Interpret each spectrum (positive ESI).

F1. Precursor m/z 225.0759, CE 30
Masse 123.1169, Int. 1.00
Masse 207.0653, Int. 0.99 C11H11O4+ loss of H2O
Masse 85.0285, Int. 0.94 C4H5O2+
Masse 175.0391, Int. 0.71 C10H7O3+ loss of CH6O2
Masse 207.1381, Int. 0.32
Masse 147.0440, Int. 0.24 C9H7O2+ loss of C2H6O3
Masse 119.0492, Int. 0.19 C8H7O+
Masse 149.0962, Int. 0.15
Masse 192.0418, Int. 0.13 C10H8O4+•
Masse 109.1013, Int. 0.13 C8H13+
Masse 189.1275, Int. 0.09
Masse 121.1012, Int. 0.09
Masse 81.0700, Int. 0.08 C6H9+
Masse 125.0598, Int. 0.06 C7H9O2+
Masse 91.0542, Int. 0.06 C7H7+
Masse 147.1164, Int. 0.05
Masse 95.0854, Int. 0.05 C7H11+
Interpretation: The ion is C11H13O5+. Confidence 1.00. The spectrum may be mixed. Eluted at 233 s.

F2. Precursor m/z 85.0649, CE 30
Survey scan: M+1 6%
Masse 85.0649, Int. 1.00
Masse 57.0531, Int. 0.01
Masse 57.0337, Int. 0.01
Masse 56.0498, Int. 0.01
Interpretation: The ion is C5H9O+. May be an in-source fragment. Eluted at 233 s.

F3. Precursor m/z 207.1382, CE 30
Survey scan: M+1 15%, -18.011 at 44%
Masse 175.0391, Int. 1.00
Masse 147.0442, Int. 0.56
Masse 119.0493, Int. 0.53 C8H7O+ loss of C5H12O
Masse 207.1381, Int. 0.51 C13H19O2+ (precursor)
Masse 85.0285, Int. 0.40 C4H5O2+
Masse 123.1169, Int. 0.39 C9H15+ loss of C4H4O2
Masse 151.0755, Int. 0.19 C9H11O2+ loss of C4H8
Masse 189.1275, Int. 0.17 C13H17O+ loss of H2O
Masse 91.0543, Int. 0.16 C7H7+
Masse 149.0962, Int. 0.16 C10H13O+ loss of C3H6O
Masse 147.1168, Int. 0.16 C11H15+ loss of C2H4O2
Masse 109.0648, Int. 0.12 C7H9O+ loss of C6H10O
Masse 123.0805, Int. 0.11 C8H11O+ loss of C5H8O
Masse 95.0856, Int. 0.10 C7H11+
Masse 192.0419, Int. 0.10
Masse 121.1012, Int. 0.10 C9H13+ loss of C4H6O2
Masse 109.1012, Int. 0.08 C8H13+ loss of C5H6O2
Masse 119.0856, Int. 0.07 C9H11+ loss of C4H8O2
Masse 157.0398, Int. 0.06
Masse 147.0802, Int. 0.06 C10H11O+ loss of C3H8O
Masse 179.0704, Int. 0.06
Masse 105.0702, Int. 0.06 C8H9+
Interpretation: The ion is C13H19O2+. Confidence 0.97. Eluted at 234 s.

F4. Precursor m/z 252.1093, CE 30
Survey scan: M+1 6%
Masse 136.0619, Int. 1.00 C5H6N5+
Masse 252.1091, Int. 0.10 C10H14N5O3+ (precursor)
Masse 117.0548, Int. 0.08 C5H9O3+
Interpretation: [M+H]+ of C10H13N5O3; best candidate, uncertain: Deoxyadenosine, Nc1ncnc2c1ncn2C1CC(O)C(CO)O1. Confidence 0.56. Eluted at 234 s.
Possible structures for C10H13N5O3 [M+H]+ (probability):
  0.56 Deoxyadenosine, Nc1ncnc2c1ncn2C1CC(O)C(CO)O1
  0.05 5'-deoxyadenosine, CC1OC(n2cnc3c(N)ncnc32)C(O)C1O
  0.39 something else

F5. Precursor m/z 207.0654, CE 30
Masse 175.0391, Int. 1.00 C10H7O3+ loss of CH4O
Masse 147.0441, Int. 0.55 C9H7O2+ coumaroyl acylium
Masse 207.0652, Int. 0.50 C11H11O4+ (precursor)
Masse 119.0492, Int. 0.41 C8H7O+ loss of C3H4O3
Masse 123.1169, Int. 0.38
Masse 85.0285, Int. 0.35 C4H5O2+
Masse 151.0755, Int. 0.18 C9H11O2+ loss of C2O2
Masse 189.1274, Int. 0.16
Masse 149.0961, Int. 0.16
Masse 91.0543, Int. 0.15 C7H7+ benzyl/tropylium
Masse 147.1168, Int. 0.14
Masse 123.0806, Int. 0.11 C8H11O+ loss of C3O3
Masse 109.0648, Int. 0.10 C7H9O+ loss of C4H2O3
Masse 95.0855, Int. 0.10
Masse 121.1012, Int. 0.08
Masse 109.1013, Int. 0.08
Masse 192.0415, Int. 0.07
Masse 147.0803, Int. 0.07
Masse 119.0855, Int. 0.07 C9H11+ loss of C2O4
Masse 157.0396, Int. 0.06
Masse 131.0856, Int. 0.06
Masse 105.0700, Int. 0.05 C8H9+
Interpretation: [M+H-H2O]+ of C11H12O5, probably Sinapic acid, COc1cc(C=CC(=O)O)cc(OC)c1O. Likely class: Cinnamic acids and derivatives. Confidence 0.77. The spectrum may be mixed. Eluted at 234 s.
Possible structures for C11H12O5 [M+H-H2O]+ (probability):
  0.77 Sinapic acid, COc1cc(C=CC(=O)O)cc(OC)c1O
  0.23 something else

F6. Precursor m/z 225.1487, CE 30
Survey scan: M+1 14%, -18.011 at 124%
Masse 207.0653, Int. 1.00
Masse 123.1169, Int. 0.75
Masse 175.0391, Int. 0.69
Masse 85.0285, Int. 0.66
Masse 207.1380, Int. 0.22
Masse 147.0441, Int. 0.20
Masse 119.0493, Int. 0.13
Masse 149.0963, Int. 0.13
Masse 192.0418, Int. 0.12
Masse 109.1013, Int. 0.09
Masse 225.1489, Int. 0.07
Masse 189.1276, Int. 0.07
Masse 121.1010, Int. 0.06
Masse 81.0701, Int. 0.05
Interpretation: C13H21O3+; most likely C13H20O3 as [M+H]+. No structure assigned. Much of the strong signal is not assigned to this ion. Eluted at 235 s.

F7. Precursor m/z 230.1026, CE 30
Masse 212.0919, Int. 1.00 C10H14NO4+ loss of H2O
Masse 184.0970, Int. 0.37 C9H14NO3+ loss of CH2O2
Masse 230.1023, Int. 0.22 C10H16NO5+ (precursor)
Masse 166.0864, Int. 0.07 C9H12NO2+ loss of CH2O2 + H2O
Interpretation: [M+H]+ of C10H15NO5, probably 1-(4-carboxybutanoyl)pyrrolidine-2-carboxylic acid, O=C(O)CCCC(=O)N1CCCC1C(=O)O. Likely class: Carboxylic acids and derivatives. Confidence 0.70. Eluted at 236 s.
Possible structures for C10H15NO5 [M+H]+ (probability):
  0.70 1-(4-carboxybutanoyl)pyrrolidine-2-carboxylic acid, O=C(O)CCCC(=O)N1CCCC1C(=O)O
  0.03 1-[(3R)-3-carboxybutanoyl]pyrrolidine-2-carboxylic acid, CC(CC(=O)N1CCCC1C(=O)O)C(=O)O
  0.27 something else

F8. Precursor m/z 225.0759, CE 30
Masse 207.0655, Int. 1.00 C11H11O4+ loss of H2O
Masse 175.0392, Int. 0.75 C10H7O3+ loss of CH6O2
Masse 123.1169, Int. 0.56
Masse 85.0285, Int. 0.51 C4H5O2+
Masse 147.0442, Int. 0.25 C9H7O2+ loss of C2H6O3
Masse 119.0493, Int. 0.19 C8H7O+
Masse 207.1383, Int. 0.16
Masse 192.0419, Int. 0.13 C10H8O4+•
Masse 149.0963, Int. 0.12
Masse 109.1013, Int. 0.06 C8H13+
Masse 81.0701, Int. 0.06 C6H9+
Masse 91.0544, Int. 0.06 C7H7+
Masse 189.1280, Int. 0.06
Masse 121.1013, Int. 0.05
Interpretation: [M+H]+ of C11H12O5; best candidate, uncertain: Sinapic acid, COc1cc(C=CC(=O)O)cc(OC)c1O. Likely class: Cinnamic acids and derivatives. Confidence 0.65. The spectrum may be mixed. Eluted at 236 s.
Possible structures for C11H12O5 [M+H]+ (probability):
  0.65 Sinapic acid, COc1cc(C=CC(=O)O)cc(OC)c1O
  0.35 something else

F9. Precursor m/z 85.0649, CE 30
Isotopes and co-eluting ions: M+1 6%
Masse 85.0649, Int. 1.00 C5H9O+ (precursor)
Masse 57.0340, Int. 0.01 C3H5O+ loss of C2H4
Masse 57.0532, Int. 0.01
Interpretation: Ion formula probably C5H9O+. Confidence 0.60. Eluted at 237 s.

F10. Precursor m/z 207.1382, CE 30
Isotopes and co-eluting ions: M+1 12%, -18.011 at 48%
Masse 175.0391, Int. 1.00
Masse 147.0441, Int. 0.49
Masse 207.1382, Int. 0.44 C13H19O2+ (precursor)
Masse 119.0493, Int. 0.42 C8H7O+ loss of C5H12O
Masse 85.0285, Int. 0.20 C4H5O2+
Masse 123.1169, Int. 0.19 C9H15+ loss of C4H4O2
Masse 151.0755, Int. 0.17 C9H11O2+ loss of C4H8
Masse 189.1276, Int. 0.16 C13H17O+ loss of H2O
Masse 91.0543, Int. 0.15 C7H7+
Masse 149.0961, Int. 0.15 C10H13O+ loss of C3H6O
Masse 123.0807, Int. 0.13 C8H11O+ loss of C5H8O
Masse 109.0649, Int. 0.12 C7H9O+ loss of C6H10O
Masse 147.1169, Int. 0.12 C11H15+ loss of C2H4O2
Masse 95.0856, Int. 0.11 C7H11+
Masse 192.0418, Int. 0.09
Masse 121.1014, Int. 0.07 C9H13+ loss of C4H6O2
Masse 119.0857, Int. 0.06 C9H11+ loss of C4H8O2
Masse 161.1324, Int. 0.06 C12H17+ loss of CH2O2
Masse 161.0963, Int. 0.06 C11H13O+ loss of C2H6O
Masse 147.0798, Int. 0.06 C10H11O+ loss of C3H8O
Masse 105.0698, Int. 0.06 C8H9+
Masse 157.0399, Int. 0.05
Interpretation: The ion is C13H19O2+. Confidence 0.97. Eluted at 237 s.

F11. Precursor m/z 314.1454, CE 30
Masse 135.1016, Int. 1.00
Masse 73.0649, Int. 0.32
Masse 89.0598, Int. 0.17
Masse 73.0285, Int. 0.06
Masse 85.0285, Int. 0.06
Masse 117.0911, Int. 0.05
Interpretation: Formula candidates: C11H24NO9+ 0.67. If C11H24NO9+: main product ions: 135.1016 C6H15O3+, 117.0911 C6H13O2+, 89.0598 C4H9O2+, 85.0285 C4H5O2+, 73.0649 C4H9O+, 73.0285 C3H5O2+. The spectrum may be mixed. Eluted at 240 s.

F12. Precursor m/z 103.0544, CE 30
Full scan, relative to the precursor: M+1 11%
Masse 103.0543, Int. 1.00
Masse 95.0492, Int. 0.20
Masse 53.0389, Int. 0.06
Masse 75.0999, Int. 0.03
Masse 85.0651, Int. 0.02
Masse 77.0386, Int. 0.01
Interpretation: The ion is C8H7+. Eluted at 240 s.

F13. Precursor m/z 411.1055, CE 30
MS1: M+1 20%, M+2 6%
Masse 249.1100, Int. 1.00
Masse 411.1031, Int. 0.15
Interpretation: The ion is C17H24KO9+. Another ion of the same compound would help confirm this. Eluted at 241 s.

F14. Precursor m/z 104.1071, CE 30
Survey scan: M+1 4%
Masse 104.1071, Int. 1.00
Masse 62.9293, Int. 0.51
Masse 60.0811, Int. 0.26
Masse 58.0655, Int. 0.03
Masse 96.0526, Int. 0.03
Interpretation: [M]+ of C5H14NO, probably Choline, C[N+](C)(C)CCO. Eluted at 242 s.

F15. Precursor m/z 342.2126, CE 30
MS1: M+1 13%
Masse 135.1016, Int. 1.00 C6H15O3+
Masse 86.0964, Int. 0.80
Masse 180.0657, Int. 0.78 C9H10NO3+
Masse 191.0702, Int. 0.66
Masse 116.0707, Int. 0.30
Masse 342.2130, Int. 0.28 C14H32NO8+ (precursor)
Masse 103.0754, Int. 0.26 C5H11O2+
Masse 180.1023, Int. 0.21 C10H14NO2+
Masse 163.0956, Int. 0.20
Masse 154.1225, Int. 0.19 C9H16NO+
Masse 172.1532, Int. 0.18
Masse 73.0646, Int. 0.17 C4H9O+
Interpretation: Ion formula probably C14H32NO8+. Another ion of the same compound would help confirm this. Confidence 0.89. Eluted at 243 s.

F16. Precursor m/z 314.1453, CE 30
Masse 135.1016, Int. 1.00 C6H15O3+
Masse 73.0649, Int. 0.32 C4H9O+
Masse 89.0598, Int. 0.17 C4H9O2+
Masse 73.0285, Int. 0.06 C3H5O2+
Masse 85.0285, Int. 0.05 C4H5O2+
Interpretation: Ion formula probably C11H24NO9+. Another ion of the same compound would help confirm this. Confidence 0.52. The spectrum may be mixed. Eluted at 243 s.

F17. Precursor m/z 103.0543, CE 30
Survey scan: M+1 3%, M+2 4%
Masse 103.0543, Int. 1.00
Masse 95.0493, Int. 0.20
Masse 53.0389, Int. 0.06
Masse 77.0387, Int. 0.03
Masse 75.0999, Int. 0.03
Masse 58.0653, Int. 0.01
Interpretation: The ion is C8H7+. Eluted at 244 s.

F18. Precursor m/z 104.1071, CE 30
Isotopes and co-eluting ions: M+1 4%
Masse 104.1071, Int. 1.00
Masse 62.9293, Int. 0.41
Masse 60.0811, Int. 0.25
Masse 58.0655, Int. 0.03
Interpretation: [M]+ of C5H14NO, probably Choline, C[N+](C)(C)CCO. Eluted at 246 s.

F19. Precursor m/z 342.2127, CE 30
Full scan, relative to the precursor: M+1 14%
Masse 135.1018, Int. 1.00 C6H15O3+
Masse 86.0967, Int. 0.51 C5H12N+
Masse 180.0661, Int. 0.40 C9H10NO3+
Masse 342.2126, Int. 0.31 C14H32NO8+ (precursor)
Masse 154.1231, Int. 0.31 C9H16NO+
Masse 116.0705, Int. 0.30 C5H10NO2+
Masse 73.0650, Int. 0.16 C4H9O+
Masse 180.1033, Int. 0.15
Masse 155.1264, Int. 0.12
Masse 171.1497, Int. 0.12
Masse 89.0597, Int. 0.12 C4H9O2+
Masse 137.0605, Int. 0.10 C8H9O2+
Masse 324.1331, Int. 0.09
Masse 217.0846, Int. 0.08
Masse 172.1521, Int. 0.08
Masse 89.0923, Int. 0.07
Masse 51.9742, Int. 0.07
Interpretation: Ion formula probably C14H32NO8+. Confidence 0.51. Eluted at 247 s.
Possible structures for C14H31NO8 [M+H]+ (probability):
  0.16 NOCCOCCOCCOCCOCCOCCOCCO
  0.84 something else

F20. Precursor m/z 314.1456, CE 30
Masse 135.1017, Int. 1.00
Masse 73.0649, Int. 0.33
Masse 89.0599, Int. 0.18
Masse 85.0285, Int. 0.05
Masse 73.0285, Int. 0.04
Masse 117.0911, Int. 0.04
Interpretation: Formula candidates: C11H24NO9+ 0.52. If C11H24NO9+: fragments: 135.1017 C6H15O3+, 117.0911 C6H13O2+, 89.0599 C4H9O2+, 85.0285 C4H5O2+, 73.0649 C4H9O+, 73.0285 C3H5O2+. The spectrum may be mixed. Eluted at 247 s.

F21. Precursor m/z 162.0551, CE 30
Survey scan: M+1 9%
Masse 118.0652, Int. 1.00 C8H8N+ loss of CO2
Masse 162.0546, Int. 0.64 C9H8NO2+ (precursor)
Masse 106.0734, Int. 0.14
Masse 134.0688, Int. 0.13
Masse 144.0445, Int. 0.11 C9H6NO+ loss of H2O
Interpretation: Likely Indole-3-carboxylic acid, O=C(O)c1c[nH]c2ccccc12 or a close isomer (C9H7NO2, [M+H]+). Likely class: Indoles and derivatives. Confidence 0.76. Eluted at 248 s.

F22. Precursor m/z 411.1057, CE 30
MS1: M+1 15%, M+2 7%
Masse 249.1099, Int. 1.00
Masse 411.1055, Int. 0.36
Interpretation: Ion formula probably C20H20NaO8+. A better scan would help confirm this. Eluted at 248 s.

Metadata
Organism or sample type: Arabidopsis thaliana
Mass spectrometer: Thermo Q Exactive HF hybrid Orbitrap
Method: HILIC amide, positive mode
Material: plant tissue
Study: Arabidopsis Nit1 knockout metabolomics
